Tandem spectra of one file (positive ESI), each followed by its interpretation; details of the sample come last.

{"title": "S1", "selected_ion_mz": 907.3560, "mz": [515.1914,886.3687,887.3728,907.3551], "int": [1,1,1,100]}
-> Tentative composition C42H60NaO20+. A better scan would help confirm this. (p = 0.70). Elutes at 6.6 min.

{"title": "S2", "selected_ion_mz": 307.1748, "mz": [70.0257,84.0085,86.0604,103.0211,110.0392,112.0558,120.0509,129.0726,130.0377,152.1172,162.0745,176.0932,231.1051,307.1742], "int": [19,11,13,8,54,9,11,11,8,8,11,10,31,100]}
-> Low-mass fragments fit 86.0604 C4H8NO+, 84.0085 C3H2NO2+. Elutes at 4.1 min.

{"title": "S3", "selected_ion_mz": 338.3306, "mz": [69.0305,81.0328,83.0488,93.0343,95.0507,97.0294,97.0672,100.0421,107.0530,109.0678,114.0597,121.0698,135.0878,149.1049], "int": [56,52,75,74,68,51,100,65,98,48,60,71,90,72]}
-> Unknown. Elutes at 6.8 min.

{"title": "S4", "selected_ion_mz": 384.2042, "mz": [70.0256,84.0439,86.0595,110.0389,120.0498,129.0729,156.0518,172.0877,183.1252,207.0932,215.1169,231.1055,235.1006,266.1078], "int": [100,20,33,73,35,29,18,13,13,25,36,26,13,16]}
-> Low-mass fragments fit 86.0595 C4H8NO+, 84.0439 C4H6NO+. Often a marker: 84.0439 (glutamate or glutamine fragment); isomers are possible. Elutes at 3.5 min.

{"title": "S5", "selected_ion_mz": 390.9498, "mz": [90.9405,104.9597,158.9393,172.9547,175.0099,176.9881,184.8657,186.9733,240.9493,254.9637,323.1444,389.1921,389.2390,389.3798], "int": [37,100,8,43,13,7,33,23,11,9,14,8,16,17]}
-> Likely inorganic or metal-containing ion. (p = 0.80). Elutes at 7.1 min.

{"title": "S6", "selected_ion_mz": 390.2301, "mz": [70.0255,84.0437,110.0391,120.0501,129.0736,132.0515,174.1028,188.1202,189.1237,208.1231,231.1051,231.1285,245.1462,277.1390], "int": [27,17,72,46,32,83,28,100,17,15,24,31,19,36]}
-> Low-mass fragments fit 84.0437 C4H6NO+. Often a marker: 84.0437 (glutamate or glutamine fragment); isomers are possible. Elutes at 3.9 min.

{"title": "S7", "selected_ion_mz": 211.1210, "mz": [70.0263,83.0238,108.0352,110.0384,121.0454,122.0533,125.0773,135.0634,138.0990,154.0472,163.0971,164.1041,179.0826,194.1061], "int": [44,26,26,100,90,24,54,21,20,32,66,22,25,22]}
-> Unassigned. Elutes at 4.3 min.

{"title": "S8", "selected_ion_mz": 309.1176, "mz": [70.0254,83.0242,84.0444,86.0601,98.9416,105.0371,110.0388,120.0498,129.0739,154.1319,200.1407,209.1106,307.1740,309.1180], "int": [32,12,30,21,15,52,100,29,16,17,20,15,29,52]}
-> Low-mass fragments fit 86.0601 C4H8NO+, 84.0444 C4H6NO+, 83.0242 C3H3N2O+. Often a marker: 84.0444 (glutamate or glutamine fragment); isomers are possible. Elutes at 4.2 min.

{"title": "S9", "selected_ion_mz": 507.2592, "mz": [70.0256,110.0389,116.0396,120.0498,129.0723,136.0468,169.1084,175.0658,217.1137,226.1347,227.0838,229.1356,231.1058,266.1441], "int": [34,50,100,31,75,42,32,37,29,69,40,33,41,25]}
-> Low-mass fragments fit 169.1084 C7H13N4O+. Elutes at 3.9 min.

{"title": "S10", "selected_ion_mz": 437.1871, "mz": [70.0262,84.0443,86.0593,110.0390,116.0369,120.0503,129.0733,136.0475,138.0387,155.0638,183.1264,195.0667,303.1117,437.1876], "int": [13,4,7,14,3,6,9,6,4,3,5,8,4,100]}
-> Low-mass fragments fit 86.0593 C4H8NO+, 84.0443 C4H6NO+. Often a marker: 84.0443 (glutamate or glutamine fragment); isomers are possible. Elutes at 4.6 min.

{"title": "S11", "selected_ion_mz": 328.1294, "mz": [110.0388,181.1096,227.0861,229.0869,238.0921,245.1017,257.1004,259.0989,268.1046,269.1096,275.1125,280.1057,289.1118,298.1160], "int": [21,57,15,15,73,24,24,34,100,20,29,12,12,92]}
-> Unknown. Elutes at 4.3 min.

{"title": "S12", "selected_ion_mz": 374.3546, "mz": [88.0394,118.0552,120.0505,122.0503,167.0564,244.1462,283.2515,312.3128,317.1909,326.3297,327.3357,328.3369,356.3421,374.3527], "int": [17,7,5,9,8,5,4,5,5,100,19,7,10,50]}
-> Low-mass fragments fit 167.0564 C6H7N4O2+, 88.0394 C3H6NO2+. Elutes at 5.7 min.

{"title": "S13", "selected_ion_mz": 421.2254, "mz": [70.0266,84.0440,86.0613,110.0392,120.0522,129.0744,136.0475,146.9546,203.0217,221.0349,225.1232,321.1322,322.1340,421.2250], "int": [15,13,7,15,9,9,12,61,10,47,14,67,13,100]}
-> Low-mass fragments fit 84.0440 C4H6NO+. Often a marker: 84.0440 (glutamate or glutamine fragment); isomers are possible. Elutes at 5.2 min.

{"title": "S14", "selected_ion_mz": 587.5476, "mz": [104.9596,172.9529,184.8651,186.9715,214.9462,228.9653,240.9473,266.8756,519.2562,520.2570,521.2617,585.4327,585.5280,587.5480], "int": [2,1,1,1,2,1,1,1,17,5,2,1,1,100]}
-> Likely inorganic or metal-containing ion. A better scan would help confirm this. (p = 0.78). Elutes at 7.1 min.

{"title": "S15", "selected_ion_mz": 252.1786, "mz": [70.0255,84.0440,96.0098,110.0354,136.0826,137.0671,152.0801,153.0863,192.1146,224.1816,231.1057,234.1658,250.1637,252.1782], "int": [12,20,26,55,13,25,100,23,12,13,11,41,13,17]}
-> No confident match or formula. Elutes at 4.2 min.

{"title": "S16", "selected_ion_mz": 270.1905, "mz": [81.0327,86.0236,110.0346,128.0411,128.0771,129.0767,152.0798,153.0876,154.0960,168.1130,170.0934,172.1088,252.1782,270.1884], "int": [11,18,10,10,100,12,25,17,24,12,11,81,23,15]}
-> Losses from the precursor: H2O to 252.1782. Low-mass fragments fit 168.1130 C8H14N3O+, 110.0346 C4H4N3O+. Elutes at 4.1 min.

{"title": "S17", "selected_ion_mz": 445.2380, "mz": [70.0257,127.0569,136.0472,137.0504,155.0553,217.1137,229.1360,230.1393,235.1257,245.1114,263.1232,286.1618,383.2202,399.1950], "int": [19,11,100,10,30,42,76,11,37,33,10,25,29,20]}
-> Reads as magnesium adduct ion (MgC17H38N2O8Na+). (p = 0.53). Elutes at 3.3 min.

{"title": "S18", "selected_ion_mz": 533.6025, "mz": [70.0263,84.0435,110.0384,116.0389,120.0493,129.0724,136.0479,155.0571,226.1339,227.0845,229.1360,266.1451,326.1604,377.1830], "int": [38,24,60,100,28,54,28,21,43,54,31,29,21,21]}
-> No annotation. Elutes at 4.3 min.

{"title": "S19", "selected_ion_mz": 885.3734, "mz": [91.0191,119.0544,377.0470,571.1631,649.2131,650.2174,689.2441,690.2470,729.2802,767.2934,768.2969,807.3250,808.3275,885.3728], "int": [11,83,10,11,32,14,41,14,11,70,31,47,22,100], "assignment": ["","","","C25H31O15+","C31H37O15+","","","","C30H49O20+ (loss of C12H12)","","","C36H55O20+ (loss of C6H6)","","precursor"]}
-> Tentative composition C42H61O20+. Another ion of the same compound would help confirm this. (p = 0.67). Elutes at 6.6 min.

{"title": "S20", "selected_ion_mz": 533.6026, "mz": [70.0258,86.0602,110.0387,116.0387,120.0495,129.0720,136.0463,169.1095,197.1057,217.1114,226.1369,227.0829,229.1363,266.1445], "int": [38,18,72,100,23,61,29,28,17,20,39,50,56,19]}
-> Low-mass fragments fit 86.0602 C4H8NO+. Elutes at 3.9 min.

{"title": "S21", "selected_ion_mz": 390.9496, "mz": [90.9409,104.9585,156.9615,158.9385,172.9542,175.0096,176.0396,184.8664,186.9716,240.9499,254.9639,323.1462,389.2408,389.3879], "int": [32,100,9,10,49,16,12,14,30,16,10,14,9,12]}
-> Likely inorganic or metal-containing ion. (p = 0.80). Elutes at 7.7 min.

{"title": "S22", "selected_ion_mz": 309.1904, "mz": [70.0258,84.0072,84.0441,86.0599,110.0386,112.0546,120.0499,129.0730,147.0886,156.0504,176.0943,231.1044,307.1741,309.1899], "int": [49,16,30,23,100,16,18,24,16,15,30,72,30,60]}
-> Low-mass fragments fit 86.0599 C4H8NO+, 84.0441 C4H6NO+, 84.0072 C3H2NO2+. Often a marker: 84.0441 (glutamate or glutamine fragment); isomers are possible. Elutes at 4.0 min.

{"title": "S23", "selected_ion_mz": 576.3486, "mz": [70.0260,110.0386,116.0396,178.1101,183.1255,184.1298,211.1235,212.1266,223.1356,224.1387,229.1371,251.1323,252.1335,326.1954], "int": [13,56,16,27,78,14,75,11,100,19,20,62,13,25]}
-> Candidate ion formulas, none certain: C31H50N3O5S+ (score 0.12, explains 86%). Elutes at 4.7 min.

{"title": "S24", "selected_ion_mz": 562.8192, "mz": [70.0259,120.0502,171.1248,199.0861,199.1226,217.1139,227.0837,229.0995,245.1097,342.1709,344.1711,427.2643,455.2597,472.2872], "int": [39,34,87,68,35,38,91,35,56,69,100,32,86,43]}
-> Unassigned. Elutes at 3.4 min.

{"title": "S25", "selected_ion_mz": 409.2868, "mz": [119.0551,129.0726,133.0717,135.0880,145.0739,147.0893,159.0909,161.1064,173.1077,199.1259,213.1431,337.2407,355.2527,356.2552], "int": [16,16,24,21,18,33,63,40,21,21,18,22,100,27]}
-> Losses from the precursor: 3 H2O to 355.2527. Low-mass fragments fit 173.1077 C11H13N2+, 159.0909 C10H11N2+. Often a marker: 159.0909 (tryptophan immonium); isomers are possible. Elutes at 4.1 min.

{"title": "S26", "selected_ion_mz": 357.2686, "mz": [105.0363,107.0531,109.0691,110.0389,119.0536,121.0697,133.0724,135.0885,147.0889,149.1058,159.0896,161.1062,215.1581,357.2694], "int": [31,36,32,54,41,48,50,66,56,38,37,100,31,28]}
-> Unknown. Elutes at 4.3 min.

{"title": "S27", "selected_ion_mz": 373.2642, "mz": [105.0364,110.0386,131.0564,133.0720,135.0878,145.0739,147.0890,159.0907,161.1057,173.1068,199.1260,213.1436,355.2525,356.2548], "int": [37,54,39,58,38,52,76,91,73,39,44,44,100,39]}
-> Losses from the precursor: H2O to 355.2525. Low-mass fragments fit 173.1068 C11H13N2+. Elutes at 4.1 min.

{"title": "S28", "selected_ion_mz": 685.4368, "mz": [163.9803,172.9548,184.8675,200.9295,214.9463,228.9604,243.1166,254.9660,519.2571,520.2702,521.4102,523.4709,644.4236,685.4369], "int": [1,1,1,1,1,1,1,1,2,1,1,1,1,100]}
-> Tentative composition C42H63NaO4P+. Another ion of the same compound would help confirm this. Elutes at 6.9 min.

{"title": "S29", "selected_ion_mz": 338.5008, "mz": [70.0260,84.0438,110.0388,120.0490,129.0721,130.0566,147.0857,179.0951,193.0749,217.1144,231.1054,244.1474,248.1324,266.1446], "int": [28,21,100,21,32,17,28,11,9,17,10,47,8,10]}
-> Low-mass fragments fit 84.0438 C4H6NO+. Often a marker: 84.0438 (glutamate or glutamine fragment); isomers are possible. Elutes at 3.8 min.

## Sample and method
Source: Paenibacillus
Acquired on: impact HD
Sample: treatment: coffee extract; medium: BHI; time: 48 h; material: bacterial culture extract
Dataset: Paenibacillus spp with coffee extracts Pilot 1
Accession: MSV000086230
